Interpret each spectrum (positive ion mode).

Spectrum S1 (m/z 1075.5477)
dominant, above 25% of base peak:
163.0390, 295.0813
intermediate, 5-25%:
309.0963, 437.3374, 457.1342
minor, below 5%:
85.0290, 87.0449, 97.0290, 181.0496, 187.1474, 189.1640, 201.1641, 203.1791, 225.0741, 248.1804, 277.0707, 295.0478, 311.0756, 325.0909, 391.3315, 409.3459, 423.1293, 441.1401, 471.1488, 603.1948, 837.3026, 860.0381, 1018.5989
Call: Best ion formula, uncertain: C54H84NaO20+. This ion alone may not settle the call. (p = 0.83). Retention time: 6.9 min.
Assigned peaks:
163.0390 C9H7O3+
295.0813 C14H15O7+
309.0963 C13H18NaO7+
325.0909 C13H18NaO8+
457.1342 C18H26NaO12+
471.1488 C19H28NaO12+

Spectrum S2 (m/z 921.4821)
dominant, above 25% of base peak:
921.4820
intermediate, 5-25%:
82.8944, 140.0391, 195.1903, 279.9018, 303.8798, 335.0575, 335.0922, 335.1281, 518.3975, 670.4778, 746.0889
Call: Best ion formula, uncertain: C46H74NaO17+. A better scan would help confirm this. Retention time: 6.7 min.

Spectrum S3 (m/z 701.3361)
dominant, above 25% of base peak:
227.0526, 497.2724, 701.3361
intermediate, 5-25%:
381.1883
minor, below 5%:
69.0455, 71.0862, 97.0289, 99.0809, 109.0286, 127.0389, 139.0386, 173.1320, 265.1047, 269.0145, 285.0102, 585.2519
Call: C32H54NaO15+; most likely C32H54O15 as [M+Na]+. No structure assigned. Retention time: 8.0 min.

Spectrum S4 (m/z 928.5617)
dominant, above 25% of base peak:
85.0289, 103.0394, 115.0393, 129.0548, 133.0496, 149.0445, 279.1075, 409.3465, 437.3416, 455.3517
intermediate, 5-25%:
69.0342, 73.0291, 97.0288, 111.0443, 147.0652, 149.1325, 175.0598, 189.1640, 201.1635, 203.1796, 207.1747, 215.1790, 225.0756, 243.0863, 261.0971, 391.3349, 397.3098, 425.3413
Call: C48H82NO16+; most likely C48H78O16 as [M+NH4]+. No structure assigned. (p = 0.85). Retention time: 7.1 min.
Assigned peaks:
69.0342 C4H5O+
73.0291 C3H5O2+
85.0289 C4H5O2+
97.0288 C5H5O2+
103.0394 C4H7O3+
111.0443 C6H7O2+
115.0393 C5H7O3+
129.0548 C6H9O3+
133.0496 C5H9O4+
147.0652 C6H11O4+
149.0445 C5H9O5+
149.1325 C11H17+
175.0598 C7H11O5+
189.1640 C14H21+
201.1635 C15H21+
203.1796 C15H23+
207.1747 C14H23O+
225.0756 C11H13O5+
243.0863 C11H15O6+
261.0971 C11H17O7+
279.1075 C11H19O8+

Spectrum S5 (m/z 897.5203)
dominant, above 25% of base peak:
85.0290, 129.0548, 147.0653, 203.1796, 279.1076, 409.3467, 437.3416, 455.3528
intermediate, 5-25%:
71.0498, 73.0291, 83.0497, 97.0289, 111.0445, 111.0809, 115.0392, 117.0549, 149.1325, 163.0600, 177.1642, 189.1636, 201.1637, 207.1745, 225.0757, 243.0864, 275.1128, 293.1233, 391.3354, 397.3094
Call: Ion formula C47H77O16+; adduct and structure open. Class: Prenol lipids. (p = 0.96). Retention time: 7.2 min.
Assigned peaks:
71.0498 C4H7O+
73.0291 C3H5O2+
83.0497 C5H7O+
85.0290 C4H5O2+
97.0289 C5H5O2+
111.0445 C6H7O2+
111.0809 C7H11O+
115.0392 C5H7O3+
117.0549 C5H9O3+
129.0548 C6H9O3+
147.0653 C6H11O4+
149.1325 C11H17+
163.0600 C6H11O5+
177.1642 C13H21+
189.1636 C14H21+
201.1637 C15H21+
203.1796 C15H23+
207.1745 C14H23O+
225.0757 C11H13O5+
243.0864 C11H15O6+
275.1128 C12H19O7+
279.1076 C11H19O8+
293.1233 C12H21O8+
455.3528 C30H47O3+

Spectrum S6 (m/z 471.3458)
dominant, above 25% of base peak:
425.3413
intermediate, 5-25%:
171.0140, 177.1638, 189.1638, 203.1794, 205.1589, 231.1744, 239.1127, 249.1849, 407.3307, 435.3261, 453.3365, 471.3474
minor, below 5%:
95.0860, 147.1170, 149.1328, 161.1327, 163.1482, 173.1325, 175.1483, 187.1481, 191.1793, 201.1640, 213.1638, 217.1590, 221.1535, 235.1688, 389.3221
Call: C30H47O4+; most likely C30H46O4 as [M+H]+. No structure assigned. Retention time: 7.4 min.

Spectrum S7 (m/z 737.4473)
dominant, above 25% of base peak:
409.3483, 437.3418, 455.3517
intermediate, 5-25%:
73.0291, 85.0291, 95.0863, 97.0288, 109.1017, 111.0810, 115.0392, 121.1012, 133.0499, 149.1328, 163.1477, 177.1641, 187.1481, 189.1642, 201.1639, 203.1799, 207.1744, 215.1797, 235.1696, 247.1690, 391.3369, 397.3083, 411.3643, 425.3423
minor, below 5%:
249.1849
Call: [M+H]+ of C40H64O12; a weak lead is CC1(C)CCC2(C(=O)O)CCC3(C)C(=CCC4C5(C)CCC(OC6OCC(O)C(O)C6OC6OCC(O)C(O)C6O)C(C)(CO)C5CCC43C)C2C1 or something close to it. Class: Prenol lipids. (p = 0.52). Retention time: 7.3 min.
Ranked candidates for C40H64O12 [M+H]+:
CC1(C)CCC2(C(=O)O)CCC3(C)C(=CCC4C5(C)CCC(OC6OCC(O)C(O)C6OC6OCC(O)C(O)C6O)C(C)(CO)C5CCC43C)C2C1, p=0.11
something else, p=0.89
Assigned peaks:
73.0291 C3H5O2+
85.0291 C4H5O2+
95.0863 C7H11+
97.0288 C5H5O2+
109.1017 C8H13+
111.0810 C7H11O+
115.0392 C5H7O3+
121.1012 C9H13+
133.0499 C5H9O4+
149.1328 C11H17+
177.1641 C13H21+
187.1481 C14H19+
189.1642 C14H21+
201.1639 C15H21+
203.1799 C15H23+
207.1744 C14H23O+
215.1797 C16H23+
235.1696 C15H23O2+
249.1849 C16H25O2+
391.3369 C29H43+
409.3483 C29H45O+
411.3643 C29H47O+
425.3423 C29H45O2+
437.3418 C30H45O2+

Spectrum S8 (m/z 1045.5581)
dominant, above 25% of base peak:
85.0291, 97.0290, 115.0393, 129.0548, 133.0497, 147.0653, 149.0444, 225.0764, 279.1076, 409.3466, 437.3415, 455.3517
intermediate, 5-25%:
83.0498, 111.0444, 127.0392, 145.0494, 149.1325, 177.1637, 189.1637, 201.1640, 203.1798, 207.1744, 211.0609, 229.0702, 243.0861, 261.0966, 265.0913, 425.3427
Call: Ion formula C52H85O21+; adduct and structure open. Class: Prenol lipids. (p = 1.00). Retention time: 6.8 min.
Assigned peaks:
83.0498 C5H7O+
85.0291 C4H5O2+
97.0290 C5H5O2+
111.0444 C6H7O2+
115.0393 C5H7O3+
127.0392 C6H7O3+
129.0548 C6H9O3+
133.0497 C5H9O4+
145.0494 C6H9O4+
147.0653 C6H11O4+
149.0444 C5H9O5+
149.1325 C11H17+
177.1637 C13H21+
189.1637 C14H21+
201.1640 C15H21+
203.1798 C15H23+
207.1744 C14H23O+
211.0609 C10H11O5+
225.0764 C11H13O5+
279.1076 C11H19O8+
425.3427 C29H45O2+

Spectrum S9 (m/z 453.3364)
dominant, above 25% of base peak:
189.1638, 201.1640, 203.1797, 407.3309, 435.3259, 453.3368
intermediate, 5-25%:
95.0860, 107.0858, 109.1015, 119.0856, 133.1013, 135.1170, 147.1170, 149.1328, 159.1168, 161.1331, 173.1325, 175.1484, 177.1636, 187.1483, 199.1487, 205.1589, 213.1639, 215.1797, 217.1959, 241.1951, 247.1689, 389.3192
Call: Ion formula C30H45O3+; adduct and structure open. Class: Prenol lipids. (p = 1.00). Retention time: 6.4 min.
Assigned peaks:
95.0860 C7H11+
107.0858 C8H11+
109.1015 C8H13+
119.0856 C9H11+
133.1013 C10H13+
135.1170 C10H15+
147.1170 C11H15+
149.1328 C11H17+
159.1168 C12H15+
161.1331 C12H17+
173.1325 C13H17+
175.1484 C13H19+
177.1636 C13H21+
187.1483 C14H19+
189.1638 C14H21+
199.1487 C15H19+
201.1640 C15H21+
203.1797 C15H23+
205.1589 C14H21O+
213.1639 C16H21+
215.1797 C16H23+
217.1959 C16H25+
241.1951 C18H25+
453.3368 precursor

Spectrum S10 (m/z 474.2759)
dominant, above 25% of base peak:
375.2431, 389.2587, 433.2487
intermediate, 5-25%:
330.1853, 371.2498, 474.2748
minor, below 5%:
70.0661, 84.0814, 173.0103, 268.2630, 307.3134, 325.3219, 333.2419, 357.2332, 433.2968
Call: Best ion formula, uncertain: C29H36N3O3+. Retention time: 7.4 min.

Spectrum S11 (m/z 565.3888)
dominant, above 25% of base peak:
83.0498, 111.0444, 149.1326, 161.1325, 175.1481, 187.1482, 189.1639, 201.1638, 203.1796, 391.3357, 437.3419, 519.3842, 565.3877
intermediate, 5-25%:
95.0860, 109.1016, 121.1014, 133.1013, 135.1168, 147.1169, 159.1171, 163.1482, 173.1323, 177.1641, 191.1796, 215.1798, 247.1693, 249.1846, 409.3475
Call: Best ion formula, uncertain: C36H53O5+. (p = 0.70). Retention time: 7.1 min.
Assigned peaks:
83.0498 C5H7O+
95.0860 C7H11+
109.1016 C8H13+
111.0444 C6H7O2+
121.1014 C9H13+
133.1013 C10H13+
135.1168 C10H15+
147.1169 C11H15+
149.1326 C11H17+
159.1171 C12H15+
161.1325 C12H17+
163.1482 C12H19+
173.1323 C13H17+
175.1481 C13H19+
177.1641 C13H21+
187.1482 C14H19+
189.1639 C14H21+
191.1796 C14H23+
201.1638 C15H21+
203.1796 C15H23+
215.1798 C16H23+
247.1693 C16H23O2+
409.3475 C29H45O+
437.3419 C30H45O2+
519.3842 C35H51O3+ loss of CH2O2
565.3877 precursor

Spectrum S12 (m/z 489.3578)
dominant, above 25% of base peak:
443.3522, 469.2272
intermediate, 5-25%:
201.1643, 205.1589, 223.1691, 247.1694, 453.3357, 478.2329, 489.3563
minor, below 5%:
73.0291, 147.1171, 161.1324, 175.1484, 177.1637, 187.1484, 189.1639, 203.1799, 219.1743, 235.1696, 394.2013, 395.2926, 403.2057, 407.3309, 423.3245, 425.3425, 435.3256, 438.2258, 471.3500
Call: Ion formula C30H49O5+; adduct and structure open. Retention time: 6.6 min.

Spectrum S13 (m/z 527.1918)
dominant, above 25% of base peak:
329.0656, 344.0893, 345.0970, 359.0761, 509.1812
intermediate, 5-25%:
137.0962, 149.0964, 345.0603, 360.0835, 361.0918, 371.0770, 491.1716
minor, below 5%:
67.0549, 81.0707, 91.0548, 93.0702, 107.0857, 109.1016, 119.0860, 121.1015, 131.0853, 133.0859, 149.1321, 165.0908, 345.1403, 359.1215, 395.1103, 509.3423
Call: Best ion formula, uncertain: C28H31O10+. Retention time: 7.6 min.

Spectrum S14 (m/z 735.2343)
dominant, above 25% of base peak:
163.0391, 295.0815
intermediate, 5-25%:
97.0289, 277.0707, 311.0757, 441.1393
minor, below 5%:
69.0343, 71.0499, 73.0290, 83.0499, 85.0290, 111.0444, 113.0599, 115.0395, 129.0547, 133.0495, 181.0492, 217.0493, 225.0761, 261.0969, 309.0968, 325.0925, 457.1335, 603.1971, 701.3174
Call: Best ion formula, uncertain: C31H43O20+. (p = 0.66). Retention time: 6.9 min.
Assigned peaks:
97.0289 C5H5O2+
163.0391 C9H7O3+
277.0707 C14H13O6+
295.0815 C14H15O7+

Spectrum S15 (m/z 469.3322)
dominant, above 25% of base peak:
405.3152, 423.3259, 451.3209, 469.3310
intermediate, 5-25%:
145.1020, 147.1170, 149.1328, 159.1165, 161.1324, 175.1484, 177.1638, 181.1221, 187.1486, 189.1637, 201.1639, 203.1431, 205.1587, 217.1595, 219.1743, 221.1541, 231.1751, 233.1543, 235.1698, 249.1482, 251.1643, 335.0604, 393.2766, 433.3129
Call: Ion formula C30H45O4+; adduct and structure open. Class: Prenol lipids. (p = 1.00). Retention time: 6.8 min.
Assigned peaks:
145.1020 C11H13+
147.1170 C11H15+
149.1328 C11H17+
159.1165 C12H15+
161.1324 C12H17+
175.1484 C13H19+
177.1638 C13H21+
181.1221 C11H17O2+
187.1486 C14H19+
189.1637 C14H21+
201.1639 C15H21+
203.1431 C14H19O+
205.1587 C14H21O+
217.1595 C15H21O+
219.1743 C15H23O+
221.1541 C14H21O2+
231.1751 C16H23O+
233.1543 C15H21O2+
235.1698 C15H23O2+
251.1643 C15H23O3+
433.3129 C30H41O2+ loss of 2 H2O
469.3310 precursor

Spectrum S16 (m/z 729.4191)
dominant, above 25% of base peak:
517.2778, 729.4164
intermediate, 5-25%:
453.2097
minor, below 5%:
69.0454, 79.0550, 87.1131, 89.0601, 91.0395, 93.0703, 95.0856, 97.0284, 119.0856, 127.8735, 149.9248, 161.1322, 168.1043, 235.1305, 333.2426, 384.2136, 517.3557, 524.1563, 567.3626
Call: Fragments with one fitting formula: 89.0601 C4H9O2+, 69.0454 C3H5N2+. Retention time: 7.6 min.

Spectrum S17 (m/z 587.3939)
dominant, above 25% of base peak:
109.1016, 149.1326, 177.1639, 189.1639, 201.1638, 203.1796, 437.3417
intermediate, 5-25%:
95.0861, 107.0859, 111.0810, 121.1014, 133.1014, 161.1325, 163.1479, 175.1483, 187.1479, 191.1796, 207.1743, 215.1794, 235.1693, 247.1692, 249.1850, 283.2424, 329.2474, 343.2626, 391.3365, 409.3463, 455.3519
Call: Ion formula C35H55O7+; adduct and structure open. Class: Prenol lipids. (p = 0.92). Retention time: 7.1 min.
Ranked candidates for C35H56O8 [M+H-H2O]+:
Cauloside A, CC1(C)CCC2(C(=O)O)CCC3(C)C(=CCC4C5(C)CCC(OC6OCC(O)C(O)C6O)C(C)(CO)C5CCC43C)C2C1, p=0.30
something else, p=0.70
Assigned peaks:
95.0861 C7H11+
107.0859 C8H11+
109.1016 C8H13+
111.0810 C7H11O+
121.1014 C9H13+
133.1014 C10H13+
149.1326 C11H17+
161.1325 C12H17+
163.1479 C12H19+
175.1483 C13H19+
177.1639 C13H21+
187.1479 C14H19+
189.1639 C14H21+
191.1796 C14H23+
201.1638 C15H21+
203.1796 C15H23+
207.1743 C14H23O+
215.1794 C16H23+
235.1693 C15H23O2+
247.1692 C16H23O2+
249.1850 C16H25O2+
283.2424 C21H31+
391.3365 C29H43+

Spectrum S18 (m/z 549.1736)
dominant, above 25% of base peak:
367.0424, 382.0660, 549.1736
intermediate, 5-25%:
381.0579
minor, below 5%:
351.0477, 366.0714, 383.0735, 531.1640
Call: Best ion formula, uncertain: C28H30NaO10+. A better scan would help confirm this. Retention time: 7.6 min.

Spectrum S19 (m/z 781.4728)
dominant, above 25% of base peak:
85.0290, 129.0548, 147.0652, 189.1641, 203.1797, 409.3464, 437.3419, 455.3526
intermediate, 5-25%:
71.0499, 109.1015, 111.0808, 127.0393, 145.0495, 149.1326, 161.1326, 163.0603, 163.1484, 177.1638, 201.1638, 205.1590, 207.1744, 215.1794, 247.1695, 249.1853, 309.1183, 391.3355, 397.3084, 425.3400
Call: C42H69O13+; most likely C42H68O13 as [M+H]+. No structure assigned. Class: Prenol lipids. (p = 0.99). Retention time: 7.0 min.
Ranked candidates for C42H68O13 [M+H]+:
CC1OC(OC2C(OC3CCC4(C)C(CCC5(C)C4CC=C4C6CC(C)(C)CCC6(C(=O)O)CCC45C)C3(C)CO)OC(CO)C(O)C2O)C(O)C(O)C1O, p=0.11
CC1OC(OC2C(CO)OC(OC3CCC4(C)C(CCC5(C)C4CC=C4C6CC(C)(C)CCC6(C(=O)O)CCC45C)C3(C)CO)C(O)C2O)C(O)C(O)C1O (in silico), p=0.03
something else, p=0.86
Assigned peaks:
71.0499 C4H7O+
85.0290 C4H5O2+
109.1015 C8H13+
111.0808 C7H11O+
127.0393 C6H7O3+
129.0548 C6H9O3+
145.0495 C6H9O4+
147.0652 C6H11O4+
149.1326 C11H17+
161.1326 C12H17+
163.0603 C6H11O5+
163.1484 C12H19+
177.1638 C13H21+
189.1641 C14H21+
201.1638 C15H21+
203.1797 C15H23+
205.1590 C14H21O+
207.1744 C14H23O+
215.1794 C16H23+
247.1695 C16H23O2+
249.1853 C16H25O2+
309.1183 C12H21O9+
437.3419 C30H45O2+
455.3526 C30H47O3+

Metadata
Species: Anemone tomentosa
Instrument: Orbitrap Fusion
This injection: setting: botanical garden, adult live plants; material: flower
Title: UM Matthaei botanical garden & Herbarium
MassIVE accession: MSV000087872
